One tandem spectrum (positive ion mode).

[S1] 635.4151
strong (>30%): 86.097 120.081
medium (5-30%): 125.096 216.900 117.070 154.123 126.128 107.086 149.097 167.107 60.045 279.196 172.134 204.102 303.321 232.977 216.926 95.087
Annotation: Low-mass fragments fit 167.107 C10H15O2+, 154.123 C9H16NO+, 149.097 C10H13O+, 126.128 C8H16N+, 125.096 C8H13O+, 120.081 C8H10N+, 117.070 C9H9+, 107.086 C8H11+, 86.097 C5H12N+. It comes off at 649 s.

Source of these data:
Mass spectrometer: Q Exactive HF
Preparation in this study: Mixture of known natural product standards analysed on a Q Exactive HF with DDA MS/MS or all-ion fragmentation.
Sample metadata: material: mixture of known natural products; run type: standard; method: data dependent acquisition MS/MS (DDA), Q Exactive HF
Data set: DDA MS/MS and AIF of a mixture of known Natural Products.
Repository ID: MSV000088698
